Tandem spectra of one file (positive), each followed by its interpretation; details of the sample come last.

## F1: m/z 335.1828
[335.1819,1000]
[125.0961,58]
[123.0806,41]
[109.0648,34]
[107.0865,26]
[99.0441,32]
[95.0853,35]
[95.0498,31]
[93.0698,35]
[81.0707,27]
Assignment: Likely formula C17H28O5 ([M+Na]+, ion C17H28NaO5+). A better scan would help confirm this. (p = 0.74). Retention 3.3 min.
Peaks: 81.0707 = C6H9+ | 93.0698 = C7H9+ | 95.0498 = C6H7O+ | 95.0853 = C7H11+ | 99.0441 = C5H7O2+ | 107.0865 = C8H11+ | 109.0648 = C7H9O+ | 335.1819 = C17H28NaO5+ precursor

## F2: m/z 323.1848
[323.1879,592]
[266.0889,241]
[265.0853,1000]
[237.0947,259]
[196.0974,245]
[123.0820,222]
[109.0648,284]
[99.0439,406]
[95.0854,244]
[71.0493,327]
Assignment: Best ion formula, uncertain: C18H27O5+. (p = 0.57). Retention 3.3 min.
Peaks: 71.0493 = C4H7O+ | 95.0854 = C7H11+ | 99.0439 = C5H7O2+ | 109.0648 = C7H9O+ | 323.1879 = C18H27O5+ precursor

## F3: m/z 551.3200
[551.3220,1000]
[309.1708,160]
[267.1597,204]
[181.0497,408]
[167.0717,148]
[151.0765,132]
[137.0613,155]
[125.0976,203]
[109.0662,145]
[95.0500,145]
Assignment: Formula candidates: C30H47O9+, score 0.38. Fragments with one fitting formula: 109.0662 C7H9O+. Retention 3.3 min.

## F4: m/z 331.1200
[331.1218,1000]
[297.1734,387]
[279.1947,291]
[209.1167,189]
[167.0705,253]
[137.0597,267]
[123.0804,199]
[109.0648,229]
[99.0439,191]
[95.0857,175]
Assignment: Fragments with one fitting formula: 95.0857 C7H11+. Retention 3.3 min.

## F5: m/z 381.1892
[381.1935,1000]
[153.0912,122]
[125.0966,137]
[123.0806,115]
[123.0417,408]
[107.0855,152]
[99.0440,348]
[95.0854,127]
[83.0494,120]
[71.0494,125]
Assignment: Unknown. Retention 3.3 min.

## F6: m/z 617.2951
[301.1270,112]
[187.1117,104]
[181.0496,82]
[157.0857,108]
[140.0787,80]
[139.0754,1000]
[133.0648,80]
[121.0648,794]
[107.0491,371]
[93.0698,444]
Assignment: Best ion formula, uncertain: C33H45O11+. (p = 0.79). Retention 3.3 min.
Peaks: 93.0698 = C7H9+ | 107.0491 = C7H7O+ | 121.0648 = C8H9O+ | 133.0648 = C9H9O+ | 139.0754 = C8H11O2+ | 157.0857 = C8H13O3+ | 181.0496 = C9H9O4+ | 187.1117 = C13H15O+ | 301.1270 = C14H21O7+

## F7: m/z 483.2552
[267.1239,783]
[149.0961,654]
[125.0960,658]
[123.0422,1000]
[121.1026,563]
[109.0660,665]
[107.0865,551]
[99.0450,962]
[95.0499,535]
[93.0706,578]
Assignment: Fragments with one fitting formula: 121.1026 C9H13+, 107.0865 C8H11+, 93.0706 C7H9+. Retention 3.3 min.

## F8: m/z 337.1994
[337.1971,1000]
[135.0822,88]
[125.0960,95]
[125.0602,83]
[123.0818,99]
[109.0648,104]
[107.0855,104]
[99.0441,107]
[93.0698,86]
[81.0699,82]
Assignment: Best ion formula, uncertain: C19H29O5+. Another ion of the same compound would help confirm this. (p = 0.62). Retention 3.3 min.
Peaks: 81.0699 = C6H9+ | 93.0698 = C7H9+ | 99.0441 = C5H7O2+ | 107.0855 = C8H11+ | 109.0648 = C7H9O+ | 125.0602 = C7H9O2+ | 337.1971 = C19H29O5+ precursor

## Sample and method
Source: Homo sapiens
MS platform: Q Exactive
Preparation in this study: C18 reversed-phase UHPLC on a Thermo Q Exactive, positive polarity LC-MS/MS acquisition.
Method: C18 RP-UHPLC, positive mode, Q Exactive
Material: feces
Study: ONR HumanStudy
